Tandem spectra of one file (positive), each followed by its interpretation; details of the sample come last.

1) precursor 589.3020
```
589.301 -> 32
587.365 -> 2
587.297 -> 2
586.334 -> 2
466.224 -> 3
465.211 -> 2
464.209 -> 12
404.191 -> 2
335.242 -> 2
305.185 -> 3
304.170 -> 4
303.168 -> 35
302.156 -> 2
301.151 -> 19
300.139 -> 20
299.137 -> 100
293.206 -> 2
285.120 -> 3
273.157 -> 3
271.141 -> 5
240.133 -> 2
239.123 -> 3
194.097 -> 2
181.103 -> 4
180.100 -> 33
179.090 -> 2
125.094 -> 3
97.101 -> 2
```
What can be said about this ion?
[M+H]+ of C33H40N4O6; a weak lead is C=CC1=C(C)C(Cc2[nH]c(Cc3[nH]c(C=C4NC(=O)C(C)=C4CC)c(C)c3CCC(=O)O)c(CCC(=O)O)c2C)NC1=O or something close to it. (p = 0.51). Observed at 460 s.
Assigned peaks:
589.301 = C33H41N4O6+ precursor
299.137 = C17H19N2O3+
180.100 = C10H14NO2+

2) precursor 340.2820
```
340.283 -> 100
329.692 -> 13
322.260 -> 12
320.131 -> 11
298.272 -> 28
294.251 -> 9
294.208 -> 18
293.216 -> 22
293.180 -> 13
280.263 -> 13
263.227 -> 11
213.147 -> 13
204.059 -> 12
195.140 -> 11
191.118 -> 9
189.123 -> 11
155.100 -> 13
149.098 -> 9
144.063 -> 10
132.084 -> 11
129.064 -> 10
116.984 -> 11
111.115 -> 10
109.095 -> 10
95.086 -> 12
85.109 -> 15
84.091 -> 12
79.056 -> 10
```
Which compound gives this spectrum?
Ion formula probably C20H38NO3+. A better scan would help confirm this. Observed at 532 s.

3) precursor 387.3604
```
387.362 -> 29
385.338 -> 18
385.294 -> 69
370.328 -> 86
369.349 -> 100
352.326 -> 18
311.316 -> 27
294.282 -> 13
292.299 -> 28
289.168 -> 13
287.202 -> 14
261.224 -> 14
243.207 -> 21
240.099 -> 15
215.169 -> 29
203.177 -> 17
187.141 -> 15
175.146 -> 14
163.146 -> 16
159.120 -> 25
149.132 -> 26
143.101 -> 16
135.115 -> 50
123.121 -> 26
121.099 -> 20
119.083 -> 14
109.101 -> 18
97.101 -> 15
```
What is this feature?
Ion formula probably C27H47O+. Much of the strong signal is not assigned to this ion. Observed at 526 s.

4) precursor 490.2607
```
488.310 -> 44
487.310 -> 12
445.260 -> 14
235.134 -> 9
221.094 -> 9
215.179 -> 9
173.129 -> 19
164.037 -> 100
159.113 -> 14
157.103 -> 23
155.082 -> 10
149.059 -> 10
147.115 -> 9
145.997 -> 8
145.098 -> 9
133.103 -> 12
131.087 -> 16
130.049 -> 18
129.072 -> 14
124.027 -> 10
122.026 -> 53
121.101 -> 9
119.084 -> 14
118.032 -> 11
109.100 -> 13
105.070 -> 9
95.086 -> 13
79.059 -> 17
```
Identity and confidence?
By mass alone: 130.049 C5H8NO3+, 121.101 C9H13+, 95.086 C7H11+. Observed at 470 s.

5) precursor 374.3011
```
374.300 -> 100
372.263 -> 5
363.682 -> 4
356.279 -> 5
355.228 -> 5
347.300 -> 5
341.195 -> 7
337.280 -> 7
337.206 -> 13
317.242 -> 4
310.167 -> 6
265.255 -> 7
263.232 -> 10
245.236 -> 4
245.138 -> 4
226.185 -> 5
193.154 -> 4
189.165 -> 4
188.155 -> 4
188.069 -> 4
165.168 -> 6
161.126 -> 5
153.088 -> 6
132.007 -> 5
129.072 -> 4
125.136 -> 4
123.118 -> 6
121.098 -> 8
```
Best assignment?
By mass alone: 123.118 C9H15+. Observed at 553 s.

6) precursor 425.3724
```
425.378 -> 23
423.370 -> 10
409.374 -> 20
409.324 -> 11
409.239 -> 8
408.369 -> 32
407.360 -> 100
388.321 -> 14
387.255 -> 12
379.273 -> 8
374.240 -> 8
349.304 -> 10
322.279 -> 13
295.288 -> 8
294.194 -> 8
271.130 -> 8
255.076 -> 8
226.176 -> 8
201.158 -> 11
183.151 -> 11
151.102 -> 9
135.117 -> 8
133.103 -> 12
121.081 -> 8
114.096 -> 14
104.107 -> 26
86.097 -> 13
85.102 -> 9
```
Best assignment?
Precursor loses H2O to 407.360. Formula candidates: C25H49N2O3+, score 0.93. Top candidate: [M+H]+ of C25H48N2O3. Assuming C25H49N2O3+: fragment formulas: 407.360 C25H47N2O2+, 201.158 C10H21N2O2+, 135.117 C10H15+, 104.107 C5H14NO+, 86.097 C5H12N+. Observed at 560 s.

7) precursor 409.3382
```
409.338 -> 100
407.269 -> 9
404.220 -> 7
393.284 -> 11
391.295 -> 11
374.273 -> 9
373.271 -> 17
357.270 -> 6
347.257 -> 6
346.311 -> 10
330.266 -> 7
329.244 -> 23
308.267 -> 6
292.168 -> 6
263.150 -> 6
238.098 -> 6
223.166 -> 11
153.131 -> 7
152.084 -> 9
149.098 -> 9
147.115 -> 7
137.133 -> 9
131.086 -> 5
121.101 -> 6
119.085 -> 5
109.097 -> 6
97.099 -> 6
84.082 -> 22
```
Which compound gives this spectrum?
Ion formula probably C24H45N2O3+. A better scan would help confirm this. Observed at 421 s.

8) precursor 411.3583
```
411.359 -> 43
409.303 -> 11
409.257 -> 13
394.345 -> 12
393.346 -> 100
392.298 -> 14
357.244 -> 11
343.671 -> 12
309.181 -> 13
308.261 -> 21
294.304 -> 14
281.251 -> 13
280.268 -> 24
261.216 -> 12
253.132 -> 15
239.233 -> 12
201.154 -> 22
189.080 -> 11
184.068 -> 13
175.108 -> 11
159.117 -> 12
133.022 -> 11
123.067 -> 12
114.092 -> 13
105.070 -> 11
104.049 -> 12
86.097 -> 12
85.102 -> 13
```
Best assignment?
Precursor loses H2O to 393.346. By mass alone: 114.092 C6H12NO+, 105.070 C8H9+, 104.049 C7H6N+, 86.097 C5H12N+, 85.102 C6H13+. Formula candidates: C24H47N2O3+, score 0.49. Observed at 528 s.

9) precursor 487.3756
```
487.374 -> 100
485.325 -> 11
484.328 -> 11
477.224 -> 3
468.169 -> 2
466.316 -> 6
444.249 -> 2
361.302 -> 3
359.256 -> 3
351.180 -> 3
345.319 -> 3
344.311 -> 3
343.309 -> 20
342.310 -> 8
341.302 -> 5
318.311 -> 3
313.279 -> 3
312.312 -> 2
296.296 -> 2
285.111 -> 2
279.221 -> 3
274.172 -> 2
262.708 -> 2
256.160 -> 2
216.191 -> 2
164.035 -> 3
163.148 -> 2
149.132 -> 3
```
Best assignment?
By mass alone: 163.148 C12H19+, 149.132 C11H17+. Observed at 498 s.

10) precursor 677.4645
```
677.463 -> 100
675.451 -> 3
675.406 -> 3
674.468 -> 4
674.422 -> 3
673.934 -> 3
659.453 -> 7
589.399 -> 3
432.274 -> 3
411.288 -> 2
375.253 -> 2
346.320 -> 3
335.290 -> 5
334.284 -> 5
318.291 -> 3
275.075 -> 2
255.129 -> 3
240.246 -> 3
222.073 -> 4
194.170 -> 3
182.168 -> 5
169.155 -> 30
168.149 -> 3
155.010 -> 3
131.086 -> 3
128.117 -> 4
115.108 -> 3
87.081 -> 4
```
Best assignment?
Precursor loses H2O to 659.453. By mass alone: 131.086 C10H11+. Observed at 508 s.

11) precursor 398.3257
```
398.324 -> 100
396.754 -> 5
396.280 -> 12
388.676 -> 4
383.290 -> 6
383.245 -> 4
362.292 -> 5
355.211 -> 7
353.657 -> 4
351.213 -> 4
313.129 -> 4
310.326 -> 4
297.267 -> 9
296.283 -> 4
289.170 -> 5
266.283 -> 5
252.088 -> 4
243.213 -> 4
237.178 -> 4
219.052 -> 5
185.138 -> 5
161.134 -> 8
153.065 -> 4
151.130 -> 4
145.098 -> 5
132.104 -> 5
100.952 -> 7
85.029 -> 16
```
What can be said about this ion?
The ion is C23H44NO4+. A better scan would help confirm this. Observed at 443 s.

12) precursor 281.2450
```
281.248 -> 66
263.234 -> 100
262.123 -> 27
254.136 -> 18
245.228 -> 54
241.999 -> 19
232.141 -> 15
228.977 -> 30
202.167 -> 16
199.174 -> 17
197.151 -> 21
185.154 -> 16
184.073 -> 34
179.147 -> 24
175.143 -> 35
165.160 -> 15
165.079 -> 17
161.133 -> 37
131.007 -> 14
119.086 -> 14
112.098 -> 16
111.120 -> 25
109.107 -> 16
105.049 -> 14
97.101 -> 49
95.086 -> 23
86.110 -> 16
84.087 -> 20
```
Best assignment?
Precursor loses H2O to 263.234. By mass alone: 97.101 C7H13+, 95.086 C7H11+. Observed at 468 s.

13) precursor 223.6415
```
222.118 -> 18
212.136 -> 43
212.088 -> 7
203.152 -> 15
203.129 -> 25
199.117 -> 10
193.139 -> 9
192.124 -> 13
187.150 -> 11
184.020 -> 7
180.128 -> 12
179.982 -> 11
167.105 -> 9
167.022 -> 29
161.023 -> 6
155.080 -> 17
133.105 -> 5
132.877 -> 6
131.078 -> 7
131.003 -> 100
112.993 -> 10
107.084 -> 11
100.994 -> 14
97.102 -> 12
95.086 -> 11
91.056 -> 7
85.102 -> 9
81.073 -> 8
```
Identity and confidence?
No annotation. Observed at 572 s.

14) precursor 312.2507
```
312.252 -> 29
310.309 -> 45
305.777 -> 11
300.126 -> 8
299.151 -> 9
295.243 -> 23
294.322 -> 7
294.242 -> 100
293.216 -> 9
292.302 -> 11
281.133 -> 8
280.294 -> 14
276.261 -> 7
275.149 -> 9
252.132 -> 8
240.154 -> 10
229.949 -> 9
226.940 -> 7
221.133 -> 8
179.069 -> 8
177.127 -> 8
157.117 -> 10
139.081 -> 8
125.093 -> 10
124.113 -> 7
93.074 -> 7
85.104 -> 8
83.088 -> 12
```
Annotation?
Ion formula probably C18H34NO3+. A better scan would help confirm this. Observed at 474 s.

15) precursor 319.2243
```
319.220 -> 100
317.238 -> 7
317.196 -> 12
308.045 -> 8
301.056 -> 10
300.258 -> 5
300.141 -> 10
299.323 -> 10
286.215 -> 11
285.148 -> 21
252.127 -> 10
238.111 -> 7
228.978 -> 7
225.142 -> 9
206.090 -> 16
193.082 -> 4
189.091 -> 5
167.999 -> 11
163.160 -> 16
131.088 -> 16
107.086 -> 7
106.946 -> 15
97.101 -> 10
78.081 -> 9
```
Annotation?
By mass alone: 107.086 C8H11+, 97.101 C7H13+. Observed at 549 s.

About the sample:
Sample origin: Mus musculus
Instrument: maXis
Preparation in this study: Feces extracted with ethanol-water (9:1), sulfadimethoxine internal standard; reverse-phase C18 LC-MS, ESI positive, maXis Impact HD.
Antibiotics: none
Time: 5 months
Health: FVB, NASH driven HCC
Extract: ethanol-water (9:1)
Strain: FVB
Treatment: high-fat diet
Method: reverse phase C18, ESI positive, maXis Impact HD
Material: feces
Data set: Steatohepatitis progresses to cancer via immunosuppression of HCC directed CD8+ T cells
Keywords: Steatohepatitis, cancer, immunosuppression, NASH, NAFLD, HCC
